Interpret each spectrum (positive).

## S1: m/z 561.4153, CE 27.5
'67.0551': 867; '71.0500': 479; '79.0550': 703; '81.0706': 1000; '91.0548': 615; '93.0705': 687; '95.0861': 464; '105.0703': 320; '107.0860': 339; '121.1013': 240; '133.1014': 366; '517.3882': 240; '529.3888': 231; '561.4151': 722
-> Best ion formula, uncertain: C34H57O6+. Confidence 0.59.
Peaks:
- 67.0551 C5H7+
- 71.0500 C4H7O+
- 79.0550 C6H7+
- 81.0706 C6H9+
- 91.0548 C7H7+
- 93.0705 C7H9+
- 95.0861 C7H11+
- 105.0703 C8H9+
- 107.0860 C8H11+
- 121.1013 C9H13+
- 133.1014 C10H13+
- 529.3888 C33H53O5+ (CH4O lost)
- 561.4151 precursor

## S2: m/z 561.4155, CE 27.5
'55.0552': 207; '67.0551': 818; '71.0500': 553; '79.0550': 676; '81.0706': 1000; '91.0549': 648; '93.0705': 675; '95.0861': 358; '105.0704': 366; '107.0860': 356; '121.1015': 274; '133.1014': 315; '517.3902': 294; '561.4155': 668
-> Best ion formula, uncertain: C34H57O6+. Confidence 0.59.
Peaks:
- 55.0552 C4H7+
- 67.0551 C5H7+
- 71.0500 C4H7O+
- 79.0550 C6H7+
- 81.0706 C6H9+
- 91.0549 C7H7+
- 93.0705 C7H9+
- 95.0861 C7H11+
- 105.0704 C8H9+
- 107.0860 C8H11+
- 121.1015 C9H13+
- 133.1014 C10H13+
- 517.3902 C32H53O5+ (C2H4O lost)
- 561.4155 precursor

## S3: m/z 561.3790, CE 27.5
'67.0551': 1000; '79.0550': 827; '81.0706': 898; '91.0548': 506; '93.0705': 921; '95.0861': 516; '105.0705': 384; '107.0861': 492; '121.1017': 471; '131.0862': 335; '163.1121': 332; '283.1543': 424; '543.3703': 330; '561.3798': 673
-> Ion C33H53O7+, likely [M+H]+ of C33H52O7; structure open. Confidence 0.74.
Peaks:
- 67.0551 C5H7+
- 79.0550 C6H7+
- 81.0706 C6H9+
- 91.0548 C7H7+
- 93.0705 C7H9+
- 95.0861 C7H11+
- 105.0705 C8H9+
- 107.0861 C8H11+
- 121.1017 C9H13+
- 131.0862 C10H11+
- 163.1121 C11H15O+
- 283.1543 C15H23O5+
- 543.3703 C33H51O6+ (H2O lost)
- 561.3798 precursor

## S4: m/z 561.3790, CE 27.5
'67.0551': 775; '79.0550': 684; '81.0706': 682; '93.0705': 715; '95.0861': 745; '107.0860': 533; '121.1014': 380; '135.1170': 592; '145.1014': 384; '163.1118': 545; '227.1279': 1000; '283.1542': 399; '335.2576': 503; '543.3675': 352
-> Ion C33H53O7+, likely [M+H]+ of C33H52O7; structure open. Confidence 0.76.
Peaks:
- 67.0551 C5H7+
- 79.0550 C6H7+
- 81.0706 C6H9+
- 93.0705 C7H9+
- 95.0861 C7H11+
- 107.0860 C8H11+
- 121.1014 C9H13+
- 135.1170 C10H15+
- 145.1014 C11H13+
- 163.1118 C11H15O+
- 227.1279 C12H19O4+
- 283.1542 C15H23O5+

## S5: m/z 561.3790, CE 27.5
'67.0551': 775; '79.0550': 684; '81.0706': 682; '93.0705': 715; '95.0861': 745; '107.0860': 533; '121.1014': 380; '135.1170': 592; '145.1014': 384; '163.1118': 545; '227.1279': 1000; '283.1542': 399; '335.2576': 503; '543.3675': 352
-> Ion C33H53O7+, likely [M+H]+ of C33H52O7; structure open. Confidence 0.76.
Peaks:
- 67.0551 C5H7+
- 79.0550 C6H7+
- 81.0706 C6H9+
- 93.0705 C7H9+
- 95.0861 C7H11+
- 107.0860 C8H11+
- 121.1014 C9H13+
- 135.1170 C10H15+
- 145.1014 C11H13+
- 163.1118 C11H15O+
- 227.1279 C12H19O4+
- 283.1542 C15H23O5+

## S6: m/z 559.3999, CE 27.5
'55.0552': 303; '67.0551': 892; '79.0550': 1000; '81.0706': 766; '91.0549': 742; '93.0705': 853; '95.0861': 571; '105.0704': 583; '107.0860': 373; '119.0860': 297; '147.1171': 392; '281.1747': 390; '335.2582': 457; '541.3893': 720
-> Best ion formula, uncertain: C34H55O6+. Confidence 0.81.
Peaks:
- 55.0552 C4H7+
- 67.0551 C5H7+
- 79.0550 C6H7+
- 81.0706 C6H9+
- 91.0549 C7H7+
- 93.0705 C7H9+
- 95.0861 C7H11+
- 105.0704 C8H9+
- 107.0860 C8H11+
- 119.0860 C9H11+
- 147.1171 C11H15+
- 281.1747 C16H25O4+
- 335.2582 C21H35O3+
- 541.3893 C34H53O5+ (H2O lost)

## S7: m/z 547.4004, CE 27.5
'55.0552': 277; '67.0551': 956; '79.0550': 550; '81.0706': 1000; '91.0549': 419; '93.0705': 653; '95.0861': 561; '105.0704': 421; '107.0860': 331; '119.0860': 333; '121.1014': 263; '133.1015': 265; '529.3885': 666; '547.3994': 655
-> Best ion formula, uncertain: C33H55O6+. Confidence 0.81.
Peaks:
- 55.0552 C4H7+
- 67.0551 C5H7+
- 79.0550 C6H7+
- 81.0706 C6H9+
- 91.0549 C7H7+
- 93.0705 C7H9+
- 95.0861 C7H11+
- 105.0704 C8H9+
- 107.0860 C8H11+
- 119.0860 C9H11+
- 121.1014 C9H13+
- 133.1015 C10H13+
- 529.3885 C33H53O5+ (H2O lost)
- 547.3994 precursor

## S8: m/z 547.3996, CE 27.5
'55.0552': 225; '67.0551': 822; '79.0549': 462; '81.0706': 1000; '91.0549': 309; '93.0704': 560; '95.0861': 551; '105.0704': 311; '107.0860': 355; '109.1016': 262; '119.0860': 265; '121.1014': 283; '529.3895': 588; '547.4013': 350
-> Best ion formula, uncertain: C33H55O6+. Confidence 0.85.
Peaks:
- 55.0552 C4H7+
- 67.0551 C5H7+
- 79.0549 C6H7+
- 81.0706 C6H9+
- 91.0549 C7H7+
- 93.0704 C7H9+
- 95.0861 C7H11+
- 105.0704 C8H9+
- 107.0860 C8H11+
- 109.1016 C8H13+
- 119.0860 C9H11+
- 121.1014 C9H13+
- 529.3895 C33H53O5+ (H2O lost)
- 547.4013 precursor

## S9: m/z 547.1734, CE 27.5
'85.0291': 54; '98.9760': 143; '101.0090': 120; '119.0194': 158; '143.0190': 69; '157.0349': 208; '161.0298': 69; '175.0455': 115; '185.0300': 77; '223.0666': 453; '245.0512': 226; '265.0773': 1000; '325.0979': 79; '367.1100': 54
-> Mass differences fit C12H20O10 to 223.0666. Low-mass fragments fit 85.0291 C4H5O2+.

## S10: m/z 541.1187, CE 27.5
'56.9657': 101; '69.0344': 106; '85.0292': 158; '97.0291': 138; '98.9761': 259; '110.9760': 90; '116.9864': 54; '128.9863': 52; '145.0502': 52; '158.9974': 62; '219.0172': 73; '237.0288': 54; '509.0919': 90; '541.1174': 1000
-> Low-mass fragments fit 145.0502 C6H9O4+, 97.0291 C5H5O2+, 85.0292 C4H5O2+.

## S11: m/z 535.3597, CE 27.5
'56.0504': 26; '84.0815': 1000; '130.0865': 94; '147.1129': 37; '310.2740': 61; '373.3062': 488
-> Mass differences fit C6H10O5 to 373.3062. Low-mass fragments fit 130.0865 C6H12NO2+, 84.0815 C5H10N+. Often a marker: 84.0815 (lysine or pipecolate immonium); isomers are possible. Ranked ion formulas (unconfirmed): C26H51N2O9+ (95% of fragment height).

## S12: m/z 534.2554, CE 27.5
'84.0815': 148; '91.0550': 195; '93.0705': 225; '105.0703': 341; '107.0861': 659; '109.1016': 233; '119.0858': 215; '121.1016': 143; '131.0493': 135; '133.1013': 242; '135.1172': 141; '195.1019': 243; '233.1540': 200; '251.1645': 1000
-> Ranked ion formulas (unconfirmed): C24H40NO12+ (97% of fragment height). Assuming C24H40NO12+: assigned ions: 251.1645 C15H23O3+, 233.1540 C15H21O2+, 195.1019 C11H15O3+, 135.1172 C10H15+, 133.1013 C10H13+, 131.0493 C9H7O+, 121.1016 C9H13+, 119.0858 C9H11+, 109.1016 C8H13+, 107.0861 C8H11+, 105.0703 C8H9+, 93.0705 C7H9+, 91.0550 C7H7+.

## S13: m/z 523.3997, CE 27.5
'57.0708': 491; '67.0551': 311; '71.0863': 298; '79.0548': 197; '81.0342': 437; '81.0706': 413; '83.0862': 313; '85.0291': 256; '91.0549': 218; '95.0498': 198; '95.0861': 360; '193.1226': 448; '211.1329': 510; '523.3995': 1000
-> Best ion formula, uncertain: C31H55O6+. Confidence 0.81.
Peaks:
- 57.0708 C4H9+
- 67.0551 C5H7+
- 71.0863 C5H11+
- 79.0548 C6H7+
- 81.0342 C5H5O+
- 81.0706 C6H9+
- 83.0862 C6H11+
- 85.0291 C4H5O2+
- 91.0549 C7H7+
- 95.0498 C6H7O+
- 95.0861 C7H11+
- 193.1226 C12H17O2+
- 211.1329 C12H19O3+
- 523.3995 precursor

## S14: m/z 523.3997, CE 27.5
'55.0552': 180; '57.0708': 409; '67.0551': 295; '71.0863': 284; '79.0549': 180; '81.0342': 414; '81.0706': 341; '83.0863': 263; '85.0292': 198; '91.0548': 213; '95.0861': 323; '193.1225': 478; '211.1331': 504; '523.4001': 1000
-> Best ion formula, uncertain: C31H55O6+. Confidence 0.81.
Peaks:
- 55.0552 C4H7+
- 57.0708 C4H9+
- 67.0551 C5H7+
- 71.0863 C5H11+
- 79.0549 C6H7+
- 81.0342 C5H5O+
- 81.0706 C6H9+
- 83.0863 C6H11+
- 85.0292 C4H5O2+
- 91.0548 C7H7+
- 95.0861 C7H11+
- 193.1225 C12H17O2+
- 211.1331 C12H19O3+
- 523.4001 precursor

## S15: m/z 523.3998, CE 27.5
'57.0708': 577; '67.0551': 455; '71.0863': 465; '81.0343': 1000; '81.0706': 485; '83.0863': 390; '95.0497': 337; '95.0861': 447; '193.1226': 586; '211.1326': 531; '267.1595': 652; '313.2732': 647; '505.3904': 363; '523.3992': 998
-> Ion C31H55O6+, likely [M+H]+ of C31H54O6; structure open. Confidence 0.82.
Peaks:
- 57.0708 C4H9+
- 67.0551 C5H7+
- 71.0863 C5H11+
- 81.0343 C5H5O+
- 81.0706 C6H9+
- 83.0863 C6H11+
- 95.0497 C6H7O+
- 95.0861 C7H11+
- 193.1226 C12H17O2+
- 211.1326 C12H19O3+
- 267.1595 C15H23O4+
- 505.3904 C31H53O5+ (H2O lost)
- 523.3992 precursor

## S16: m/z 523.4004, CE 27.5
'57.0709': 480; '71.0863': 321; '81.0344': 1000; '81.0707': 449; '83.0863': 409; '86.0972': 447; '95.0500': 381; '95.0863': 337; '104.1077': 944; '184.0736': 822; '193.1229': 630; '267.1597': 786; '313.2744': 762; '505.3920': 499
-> Mass differences fit H2O to 505.3920. Low-mass fragments fit 104.1077 C5H14NO+, 95.0863 C7H11+, 95.0500 C6H7O+, 86.0972 C5H12N+, 83.0863 C6H11+, 81.0707 C6H9+, 81.0344 C5H5O+, 71.0863 C5H11+. Often a marker: 104.1077 (choline); isomers are possible.

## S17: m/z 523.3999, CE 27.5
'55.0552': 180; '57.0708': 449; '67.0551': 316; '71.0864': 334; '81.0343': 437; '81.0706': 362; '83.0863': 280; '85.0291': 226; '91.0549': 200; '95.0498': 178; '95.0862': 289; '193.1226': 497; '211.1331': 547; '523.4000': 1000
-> Best ion formula, uncertain: C31H55O6+. Confidence 0.81.
Peaks:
- 55.0552 C4H7+
- 57.0708 C4H9+
- 67.0551 C5H7+
- 71.0864 C5H11+
- 81.0343 C5H5O+
- 81.0706 C6H9+
- 83.0863 C6H11+
- 85.0291 C4H5O2+
- 91.0549 C7H7+
- 95.0498 C6H7O+
- 95.0862 C7H11+
- 193.1226 C12H17O2+
- 211.1331 C12H19O3+
- 523.4000 precursor

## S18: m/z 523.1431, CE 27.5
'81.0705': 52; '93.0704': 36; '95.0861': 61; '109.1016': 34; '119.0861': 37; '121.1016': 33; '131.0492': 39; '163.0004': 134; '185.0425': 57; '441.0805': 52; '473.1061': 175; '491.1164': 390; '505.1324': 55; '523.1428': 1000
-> Mass differences fit H2O to 505.1324. Ranked ion formulas (unconfirmed): C22H28NaO13+ (100% of fragment height). Top candidate: [M+Na]+ of C22H28O13. Assuming C22H28NaO13+: assigned ions: 505.1324 C22H26NaO12+, 491.1164 C21H24NaO12+, 185.0425 C6H10NaO5+, 163.0004 C6H4NaO4+, 131.0492 C9H7O+, 121.1016 C9H13+, 119.0861 C9H11+, 109.1016 C8H13+, 95.0861 C7H11+, 93.0704 C7H9+, 81.0705 C6H9+.

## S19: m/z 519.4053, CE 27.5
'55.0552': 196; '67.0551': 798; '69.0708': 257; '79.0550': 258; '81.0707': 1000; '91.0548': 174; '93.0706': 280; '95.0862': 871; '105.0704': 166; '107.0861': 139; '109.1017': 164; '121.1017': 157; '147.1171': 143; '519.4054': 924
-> Low-mass fragments fit 147.1171 C11H15+, 121.1017 C9H13+, 109.1017 C8H13+, 107.0861 C8H11+, 105.0704 C8H9+, 95.0862 C7H11+, 93.0706 C7H9+, 91.0548 C7H7+, 81.0707 C6H9+, 79.0550 C6H7+. Often a marker: 91.0548 (benzyl or tropylium); isomers are possible.

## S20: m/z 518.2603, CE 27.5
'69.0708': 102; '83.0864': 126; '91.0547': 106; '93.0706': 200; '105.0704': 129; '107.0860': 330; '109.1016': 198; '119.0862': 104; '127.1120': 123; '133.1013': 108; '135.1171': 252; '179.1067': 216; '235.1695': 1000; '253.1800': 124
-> Best ion formula, uncertain: C24H40NO11+. Confidence 0.57.
Peaks:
- 69.0708 C5H9+
- 83.0864 C6H11+
- 91.0547 C7H7+
- 93.0706 C7H9+
- 105.0704 C8H9+
- 107.0860 C8H11+
- 109.1016 C8H13+
- 119.0862 C9H11+
- 127.1120 C8H15O+
- 133.1013 C10H13+
- 135.1171 C10H15+
- 179.1067 C11H15O2+
- 235.1695 C15H23O2+
- 253.1800 C15H25O3+

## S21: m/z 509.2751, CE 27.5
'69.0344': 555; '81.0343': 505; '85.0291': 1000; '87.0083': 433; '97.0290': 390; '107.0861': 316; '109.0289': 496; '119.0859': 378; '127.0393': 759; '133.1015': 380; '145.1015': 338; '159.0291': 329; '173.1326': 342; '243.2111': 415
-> Best ion formula, uncertain: C27H41O9+. Confidence 0.63.
Peaks:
- 69.0344 C4H5O+
- 81.0343 C5H5O+
- 85.0291 C4H5O2+
- 87.0083 C3H3O3+
- 97.0290 C5H5O2+
- 107.0861 C8H11+
- 109.0289 C6H5O2+
- 119.0859 C9H11+
- 127.0393 C6H7O3+
- 133.1015 C10H13+
- 145.1015 C11H13+
- 159.0291 C6H7O5+
- 173.1326 C13H17+
- 243.2111 C18H27+

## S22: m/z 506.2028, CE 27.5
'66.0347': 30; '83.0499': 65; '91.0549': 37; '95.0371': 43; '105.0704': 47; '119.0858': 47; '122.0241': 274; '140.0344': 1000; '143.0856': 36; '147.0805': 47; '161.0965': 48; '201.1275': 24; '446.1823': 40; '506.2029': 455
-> Best ion formula, uncertain: C25H32NO10+. Confidence 0.59.
Peaks:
- 83.0499 C5H7O+
- 105.0704 C8H9+
- 119.0858 C9H11+
- 122.0241 C6H4NO2+
- 140.0344 C6H6NO3+
- 147.0805 C10H11O+
- 161.0965 C11H13O+
- 446.1823 C23H28NO8+ (C2H4O2 lost)
- 506.2029 precursor

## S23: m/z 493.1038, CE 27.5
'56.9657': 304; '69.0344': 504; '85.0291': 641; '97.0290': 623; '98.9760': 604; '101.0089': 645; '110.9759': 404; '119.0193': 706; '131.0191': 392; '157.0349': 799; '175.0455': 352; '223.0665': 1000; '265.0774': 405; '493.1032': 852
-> Low-mass fragments fit 97.0290 C5H5O2+, 85.0291 C4H5O2+.

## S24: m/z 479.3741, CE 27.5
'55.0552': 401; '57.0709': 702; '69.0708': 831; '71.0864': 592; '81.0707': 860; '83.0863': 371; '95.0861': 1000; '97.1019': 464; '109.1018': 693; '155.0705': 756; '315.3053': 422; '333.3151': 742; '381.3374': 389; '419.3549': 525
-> Best ion formula, uncertain: C29H51O5+. Confidence 0.82.
Peaks:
- 55.0552 C4H7+
- 57.0709 C4H9+
- 69.0708 C5H9+
- 71.0864 C5H11+
- 81.0707 C6H9+
- 83.0863 C6H11+
- 95.0861 C7H11+
- 97.1019 C7H13+
- 109.1018 C8H13+
- 155.0705 C8H11O3+
- 315.3053 C23H39+ (C6H12O5 lost)
- 333.3151 C23H41O+ (C6H10O4 lost)
- 381.3374 C24H45O3+ (C5H6O2 lost)
- 419.3549 C27H47O3+ (C2H4O2 lost)

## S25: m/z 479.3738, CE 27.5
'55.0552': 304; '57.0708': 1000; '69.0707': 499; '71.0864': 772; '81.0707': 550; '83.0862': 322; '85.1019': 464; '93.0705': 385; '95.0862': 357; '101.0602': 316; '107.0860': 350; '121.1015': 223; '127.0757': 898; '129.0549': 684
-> Low-mass fragments fit 129.0549 C6H9O3+, 127.0757 C7H11O2+, 121.1015 C9H13+, 107.0860 C8H11+, 101.0602 C5H9O2+, 95.0862 C7H11+, 93.0705 C7H9+, 85.1019 C6H13+, 83.0862 C6H11+, 81.0707 C6H9+, 71.0864 C5H11+.

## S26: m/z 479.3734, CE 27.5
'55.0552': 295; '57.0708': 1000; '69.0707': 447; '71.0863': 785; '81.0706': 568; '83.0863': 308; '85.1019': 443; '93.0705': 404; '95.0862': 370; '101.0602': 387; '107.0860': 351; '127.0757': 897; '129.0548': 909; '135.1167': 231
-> Low-mass fragments fit 135.1167 C10H15+, 129.0548 C6H9O3+, 127.0757 C7H11O2+, 107.0860 C8H11+, 101.0602 C5H9O2+, 95.0862 C7H11+, 93.0705 C7H9+, 85.1019 C6H13+, 83.0863 C6H11+, 81.0706 C6H9+, 71.0863 C5H11+, 69.0707 C5H9+.

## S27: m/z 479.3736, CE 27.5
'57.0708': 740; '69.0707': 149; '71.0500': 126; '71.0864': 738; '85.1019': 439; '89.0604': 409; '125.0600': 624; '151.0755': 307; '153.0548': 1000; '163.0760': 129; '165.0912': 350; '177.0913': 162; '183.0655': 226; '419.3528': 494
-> Best ion formula, uncertain: C29H51O5+. Confidence 0.78.
Peaks:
- 57.0708 C4H9+
- 69.0707 C5H9+
- 71.0500 C4H7O+
- 71.0864 C5H11+
- 85.1019 C6H13+
- 125.0600 C7H9O2+
- 151.0755 C9H11O2+
- 153.0548 C8H9O3+
- 163.0760 C10H11O2+
- 165.0912 C10H13O2+
- 177.0913 C11H13O2+
- 183.0655 C9H11O4+
- 419.3528 C27H47O3+ (C2H4O2 lost)

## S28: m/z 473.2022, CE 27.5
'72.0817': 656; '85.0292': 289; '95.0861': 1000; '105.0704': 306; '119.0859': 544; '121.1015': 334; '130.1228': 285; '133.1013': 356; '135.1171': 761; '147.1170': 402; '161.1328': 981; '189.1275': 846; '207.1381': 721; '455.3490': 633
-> Low-mass fragments fit 161.1328 C12H17+, 147.1170 C11H15+, 135.1171 C10H15+, 133.1013 C10H13+, 130.1228 C7H16NO+, 121.1015 C9H13+, 119.0859 C9H11+, 105.0704 C8H9+, 95.0861 C7H11+, 85.0292 C4H5O2+.

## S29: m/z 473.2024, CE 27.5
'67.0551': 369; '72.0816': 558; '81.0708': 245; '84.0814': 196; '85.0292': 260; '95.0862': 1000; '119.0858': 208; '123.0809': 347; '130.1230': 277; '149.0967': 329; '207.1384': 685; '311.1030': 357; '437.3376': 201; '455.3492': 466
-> Mass differences fit C12H20O10 to 149.0967. Low-mass fragments fit 149.0967 C10H13O+, 130.1230 C7H16NO+, 123.0809 C8H11O+, 119.0858 C9H11+, 95.0862 C7H11+, 85.0292 C4H5O2+, 84.0814 C5H10N+. Often a marker: 84.0814 (lysine or pipecolate immonium); isomers are possible.

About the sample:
Species named by the depositors: Euonymus alatus
Acquired on: Q Exactive
Data set: Reference metabolome of Euonymus alatus, several tissues, redundant spectra removed
